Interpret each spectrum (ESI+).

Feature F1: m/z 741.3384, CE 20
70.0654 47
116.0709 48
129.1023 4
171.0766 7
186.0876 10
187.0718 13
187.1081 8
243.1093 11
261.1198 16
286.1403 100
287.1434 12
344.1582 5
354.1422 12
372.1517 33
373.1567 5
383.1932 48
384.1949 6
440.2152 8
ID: Low-mass fragments fit 171.0766 C7H11N2O3+, 116.0709 C5H10NO2+, 70.0654 C4H8N+. Commonly read as 70.0654 (proline immonium), though other structures fit. No formula scored well. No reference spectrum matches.

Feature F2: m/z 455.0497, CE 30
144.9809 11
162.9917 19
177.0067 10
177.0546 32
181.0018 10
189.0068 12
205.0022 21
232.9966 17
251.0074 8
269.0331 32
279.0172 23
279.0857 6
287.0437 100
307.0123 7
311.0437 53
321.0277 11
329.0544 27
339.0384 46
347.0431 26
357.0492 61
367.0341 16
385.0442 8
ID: Reads as metal adduct ion. A better scan would help confirm this.

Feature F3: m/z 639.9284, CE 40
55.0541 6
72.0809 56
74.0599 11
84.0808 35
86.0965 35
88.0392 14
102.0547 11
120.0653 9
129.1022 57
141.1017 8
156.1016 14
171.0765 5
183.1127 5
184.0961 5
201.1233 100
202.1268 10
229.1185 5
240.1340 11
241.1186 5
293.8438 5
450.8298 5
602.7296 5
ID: Low-mass fragments fit 171.0765 C7H11N2O3+, 129.1022 C6H13N2O+, 120.0653 C4H10NO3+, 102.0547 C4H8NO2+, 88.0392 C3H6NO2+, 86.0965 C5H12N+, 84.0808 C5H10N+, 74.0599 C3H8NO+, 72.0809 C4H10N+, 55.0541 C4H7+. Commonly read as 86.0965 (leucine or isoleucine immonium), 84.0808 (lysine or pipecolate immonium), though other structures fit. No formula scored well. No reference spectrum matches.

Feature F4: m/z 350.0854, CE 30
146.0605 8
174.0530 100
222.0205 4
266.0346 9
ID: [M+Na]+ of C14H17NO8; probably Acetaminophen glucuronide, CC(=O)Nc1ccc(OC2OC(C(=O)O)C(O)C(O)C2O)cc1 or a near isomer. A better scan would help confirm this.
Peak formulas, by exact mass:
  m/z 146.0605 C9H8NO+
  m/z 174.0530 C8H9NNaO2+
Structure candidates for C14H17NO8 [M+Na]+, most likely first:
  31% Acetaminophen glucuronide, CC(=O)Nc1ccc(OC2OC(C(=O)O)C(O)C(O)C2O)cc1
  7% CC(=O)Nc1ccccc1OC1OC(C(=O)O)C(O)C(O)C1O
  62% not listed

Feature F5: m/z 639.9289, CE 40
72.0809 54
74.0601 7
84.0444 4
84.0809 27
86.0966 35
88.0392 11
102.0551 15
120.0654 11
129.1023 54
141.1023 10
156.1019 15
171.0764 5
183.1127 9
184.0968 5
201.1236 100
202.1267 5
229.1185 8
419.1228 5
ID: Low-mass fragments fit 171.0764 C7H11N2O3+, 156.1019 C8H14NO2+, 141.1023 C7H13N2O+, 129.1023 C6H13N2O+, 120.0654 C4H10NO3+, 102.0551 C4H8NO2+, 88.0392 C3H6NO2+, 86.0966 C5H12N+, 84.0809 C5H10N+, 74.0601 C3H8NO+, 72.0809 C4H10N+. Commonly read as 86.0966 (leucine or isoleucine immonium), 84.0809 (lysine or pipecolate immonium), though other structures fit. No formula scored well. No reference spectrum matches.

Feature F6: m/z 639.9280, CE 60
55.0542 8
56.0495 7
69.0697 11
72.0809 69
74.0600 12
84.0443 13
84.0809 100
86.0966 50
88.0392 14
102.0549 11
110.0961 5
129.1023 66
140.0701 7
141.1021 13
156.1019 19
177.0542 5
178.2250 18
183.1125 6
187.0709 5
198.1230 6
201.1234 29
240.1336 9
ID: Low-mass fragments fit 156.1019 C8H14NO2+, 141.1021 C7H13N2O+, 129.1023 C6H13N2O+, 102.0549 C4H8NO2+, 88.0392 C3H6NO2+, 86.0966 C5H12N+, 84.0809 C5H10N+, 84.0443 C4H6NO+, 74.0600 C3H8NO+, 72.0809 C4H10N+, 69.0697 C5H9+, 56.0495 C3H6N+, 55.0542 C4H7+. Commonly read as 86.0966 (leucine or isoleucine immonium), 84.0809 (lysine or pipecolate immonium), though other structures fit. No formula scored well. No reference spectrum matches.

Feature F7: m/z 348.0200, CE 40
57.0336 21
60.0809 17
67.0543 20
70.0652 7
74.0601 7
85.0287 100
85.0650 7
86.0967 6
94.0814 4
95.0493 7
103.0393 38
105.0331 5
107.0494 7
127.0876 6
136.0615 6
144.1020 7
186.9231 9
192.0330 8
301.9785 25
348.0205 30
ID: Neutral losses: C2H6O to 301.9785. Tentative formulas, best first: C11H10NO12+ 0.66. If C11H10NO12+: fragments: 107.0494 C7H7O+, 105.0331 C7H5O+, 95.0493 C6H7O+, 85.0287 C4H5O2+, 67.0543 C5H7+, 57.0336 C3H5O+. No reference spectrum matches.

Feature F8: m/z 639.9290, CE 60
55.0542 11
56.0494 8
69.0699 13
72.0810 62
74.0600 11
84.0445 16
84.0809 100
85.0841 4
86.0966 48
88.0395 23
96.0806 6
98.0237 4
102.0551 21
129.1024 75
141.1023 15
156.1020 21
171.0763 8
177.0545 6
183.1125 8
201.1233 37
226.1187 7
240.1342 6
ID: Low-mass fragments fit 171.0763 C7H11N2O3+, 156.1020 C8H14NO2+, 141.1023 C7H13N2O+, 129.1024 C6H13N2O+, 102.0551 C4H8NO2+, 96.0806 C6H10N+, 88.0395 C3H6NO2+, 86.0966 C5H12N+, 84.0809 C5H10N+, 84.0445 C4H6NO+, 74.0600 C3H8NO+, 72.0810 C4H10N+, 69.0699 C5H9+, 56.0494 C3H6N+, 55.0542 C4H7+. Commonly read as 86.0966 (leucine or isoleucine immonium), 84.0809 (lysine or pipecolate immonium), 84.0445 (glutamate or glutamine fragment), though other structures fit. No formula scored well. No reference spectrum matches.

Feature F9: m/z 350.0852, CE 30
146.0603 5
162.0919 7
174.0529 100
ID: [M+Na]+ of C14H17NO8; probably Acetaminophen glucuronide, CC(=O)Nc1ccc(OC2OC(C(=O)O)C(O)C(O)C2O)cc1 or a near isomer. Likely class: Organooxygen compounds.
Peak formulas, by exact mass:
  m/z 146.0603 C9H8NO+
  m/z 162.0919 C10H12NO+
  m/z 174.0529 C8H9NNaO2+
Structure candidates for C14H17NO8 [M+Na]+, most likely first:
  86% Acetaminophen glucuronide, CC(=O)Nc1ccc(OC2OC(C(=O)O)C(O)C(O)C2O)cc1
  14% not listed

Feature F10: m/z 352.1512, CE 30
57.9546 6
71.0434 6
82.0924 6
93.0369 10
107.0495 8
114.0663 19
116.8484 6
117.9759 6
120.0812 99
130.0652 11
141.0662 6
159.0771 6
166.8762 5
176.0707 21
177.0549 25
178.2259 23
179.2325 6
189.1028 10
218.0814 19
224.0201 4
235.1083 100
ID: Best ion formula, uncertain: C16H22N3O6+. A better scan would help confirm this.
Peak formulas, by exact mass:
  m/z 107.0495 C7H7O+
  m/z 114.0663 C4H8N3O+
  m/z 120.0812 C8H10N+
  m/z 130.0652 C9H8N+
  m/z 141.0662 C6H9N2O2+
  m/z 159.0771 C6H11N2O3+
  m/z 176.0707 C10H10NO2+
  m/z 177.0549 C10H9O3+
  m/z 189.1028 C11H13N2O+
  m/z 218.0814 C12H12NO3+
  m/z 224.0201 C9H6NO6+
  m/z 235.1083 C12H15N2O3+

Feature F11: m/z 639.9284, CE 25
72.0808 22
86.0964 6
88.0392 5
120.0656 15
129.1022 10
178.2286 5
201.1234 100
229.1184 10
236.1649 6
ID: Low-mass fragments fit 129.1022 C6H13N2O+, 120.0656 C4H10NO3+, 88.0392 C3H6NO2+, 86.0964 C5H12N+, 72.0808 C4H10N+. No formula scored well. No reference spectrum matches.

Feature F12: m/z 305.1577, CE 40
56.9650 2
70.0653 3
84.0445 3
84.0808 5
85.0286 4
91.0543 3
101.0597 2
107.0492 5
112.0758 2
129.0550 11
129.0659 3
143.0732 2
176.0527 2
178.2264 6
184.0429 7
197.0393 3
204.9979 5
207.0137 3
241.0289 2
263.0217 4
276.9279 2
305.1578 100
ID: Low-mass fragments fit 129.0659 C5H9N2O2+, 112.0758 C6H10NO+, 107.0492 C7H7O+, 101.0597 C5H9O2+, 91.0543 C7H7+, 85.0286 C4H5O2+, 84.0808 C5H10N+, 84.0445 C4H6NO+, 70.0653 C4H8N+. Commonly read as 91.0543 (benzyl or tropylium), 84.0808 (lysine or pipecolate immonium), 84.0445 (glutamate or glutamine fragment), though other structures fit. No formula scored well. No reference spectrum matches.

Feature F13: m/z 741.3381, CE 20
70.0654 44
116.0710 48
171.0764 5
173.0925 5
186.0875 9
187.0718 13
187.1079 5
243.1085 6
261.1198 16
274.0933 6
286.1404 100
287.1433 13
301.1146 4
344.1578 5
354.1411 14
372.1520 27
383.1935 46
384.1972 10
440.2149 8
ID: Low-mass fragments fit 173.0925 C7H13N2O3+, 116.0710 C5H10NO2+, 70.0654 C4H8N+. Commonly read as 70.0654 (proline immonium), though other structures fit. No formula scored well. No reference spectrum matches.

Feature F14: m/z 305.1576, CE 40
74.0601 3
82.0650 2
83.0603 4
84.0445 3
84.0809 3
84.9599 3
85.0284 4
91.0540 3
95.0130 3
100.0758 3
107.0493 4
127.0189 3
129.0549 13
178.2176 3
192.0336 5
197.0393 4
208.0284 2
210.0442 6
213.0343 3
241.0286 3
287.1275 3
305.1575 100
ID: Low-mass fragments fit 107.0493 C7H7O+, 100.0758 C5H10NO+, 95.0130 C5H3O2+, 91.0540 C7H7+, 85.0284 C4H5O2+, 84.0809 C5H10N+, 84.0445 C4H6NO+, 83.0603 C4H7N2+, 82.0650 C5H8N+, 74.0601 C3H8NO+. Commonly read as 91.0540 (benzyl or tropylium), 84.0809 (lysine or pipecolate immonium), 84.0445 (glutamate or glutamine fragment), though other structures fit. No formula scored well. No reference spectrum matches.

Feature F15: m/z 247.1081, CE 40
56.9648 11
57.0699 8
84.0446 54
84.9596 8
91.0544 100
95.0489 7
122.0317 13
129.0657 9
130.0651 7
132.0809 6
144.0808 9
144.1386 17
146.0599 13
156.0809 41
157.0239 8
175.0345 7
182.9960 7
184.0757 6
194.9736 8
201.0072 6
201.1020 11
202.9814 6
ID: Tentatively Antineoplaston A10, O=C1CCC(NC(=O)Cc2ccccc2)C(=O)N1 (C13H14N2O3, [M+H]+). Likely class: Carboxylic acids and derivatives.
Peak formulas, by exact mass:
  m/z 57.0699 C4H9+
  m/z 84.0446 C4H6NO+
  m/z 91.0544 C7H7+
  m/z 95.0489 C6H7O+
  m/z 129.0657 C5H9N2O2+
  m/z 130.0651 C9H8N+
  m/z 132.0809 C9H10N+
  m/z 144.0808 C10H10N+
  m/z 146.0599 C9H8NO+
  m/z 156.0809 C11H10N+ (loss of C2H5NO3)
  m/z 184.0757 C12H10NO+ (loss of CH5NO2)
  m/z 201.1020 C12H13N2O+ (loss of CH2O2)
Structure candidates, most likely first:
  56% Antineoplaston A10, O=C1CCC(NC(=O)Cc2ccccc2)C(=O)N1 as [M+H]+
  7% Phenylacetylglutamine, NC(=O)CCC(NC(=O)Cc1ccccc1)C(=O)O as [M+H-H2O]+
  37% not listed

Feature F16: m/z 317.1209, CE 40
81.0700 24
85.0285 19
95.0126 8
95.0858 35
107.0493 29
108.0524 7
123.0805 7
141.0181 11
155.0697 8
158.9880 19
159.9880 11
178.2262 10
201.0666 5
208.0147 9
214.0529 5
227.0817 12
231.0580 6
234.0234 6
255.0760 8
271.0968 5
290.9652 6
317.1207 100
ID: Low-mass fragments fit 123.0805 C8H11O+, 107.0493 C7H7O+, 95.0858 C7H11+, 95.0126 C5H3O2+, 85.0285 C4H5O2+, 81.0700 C6H9+. No formula scored well. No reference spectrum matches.

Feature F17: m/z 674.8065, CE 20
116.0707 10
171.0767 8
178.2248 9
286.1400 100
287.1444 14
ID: Low-mass fragments fit 171.0767 C7H11N2O3+, 116.0707 C5H10NO2+. No formula scored well. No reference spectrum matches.

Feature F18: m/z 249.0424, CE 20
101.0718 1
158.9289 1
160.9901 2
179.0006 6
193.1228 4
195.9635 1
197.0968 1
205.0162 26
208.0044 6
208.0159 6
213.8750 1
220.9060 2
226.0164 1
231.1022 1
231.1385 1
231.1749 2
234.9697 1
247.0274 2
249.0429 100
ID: Tentative formulas, best first: C12H10ClN2O2+ 0.48. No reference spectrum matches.

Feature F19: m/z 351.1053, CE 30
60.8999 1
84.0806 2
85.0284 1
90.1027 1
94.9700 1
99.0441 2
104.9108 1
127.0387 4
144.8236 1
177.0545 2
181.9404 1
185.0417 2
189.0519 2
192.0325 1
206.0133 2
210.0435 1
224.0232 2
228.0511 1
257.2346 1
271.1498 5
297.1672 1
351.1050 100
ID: Neutral losses: C6H10O5 to 189.0519. Low-mass fragments fit 127.0387 C6H7O3+, 99.0441 C5H7O2+, 90.1027 C3H12N3+, 85.0284 C4H5O2+, 84.0806 C5H10N+. Commonly read as 84.0806 (lysine or pipecolate immonium), though other structures fit. No formula scored well. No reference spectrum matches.

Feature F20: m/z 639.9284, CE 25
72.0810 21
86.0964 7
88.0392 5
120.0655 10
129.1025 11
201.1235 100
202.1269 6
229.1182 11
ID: Low-mass fragments fit 129.1025 C6H13N2O+, 120.0655 C4H10NO3+, 88.0392 C3H6NO2+, 86.0964 C5H12N+, 72.0810 C4H10N+. No formula scored well. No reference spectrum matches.

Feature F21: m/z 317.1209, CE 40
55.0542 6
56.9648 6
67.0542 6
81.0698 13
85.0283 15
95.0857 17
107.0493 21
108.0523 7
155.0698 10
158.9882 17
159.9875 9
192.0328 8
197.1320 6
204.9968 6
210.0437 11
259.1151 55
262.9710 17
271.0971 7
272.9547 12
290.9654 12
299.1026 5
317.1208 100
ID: Tentatively estradiol 3-sulfate, CC12CCC3c4ccc(OS(=O)(=O)O)cc4CCC3C1CCC2O (C18H24O5S, [M+H-2H2O]+).
Peak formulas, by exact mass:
  m/z 55.0542 C4H7+
  m/z 67.0542 C5H7+
  m/z 81.0698 C6H9+
  m/z 85.0283 C4H5O2+
  m/z 95.0857 C7H11+
  m/z 107.0493 C7H7O+
  m/z 155.0698 C8H11O3+
  m/z 197.1320 C15H17+
  m/z 259.1151 C16H19OS+ (loss of C2H2O2)
  m/z 317.1208 C18H21O3S+ (precursor)

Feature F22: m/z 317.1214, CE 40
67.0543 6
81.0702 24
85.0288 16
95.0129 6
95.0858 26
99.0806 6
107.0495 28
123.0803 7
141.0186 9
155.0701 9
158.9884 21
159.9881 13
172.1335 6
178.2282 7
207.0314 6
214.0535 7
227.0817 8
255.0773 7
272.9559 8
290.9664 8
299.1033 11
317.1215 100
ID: Low-mass fragments fit 155.0701 C8H11O3+, 123.0803 C8H11O+, 107.0495 C7H7O+, 99.0806 C6H11O+, 95.0858 C7H11+, 95.0129 C5H3O2+, 85.0288 C4H5O2+, 81.0702 C6H9+, 67.0543 C5H7+. No formula scored well. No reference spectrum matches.

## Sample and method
Source given for the study: Homo sapiens
Study: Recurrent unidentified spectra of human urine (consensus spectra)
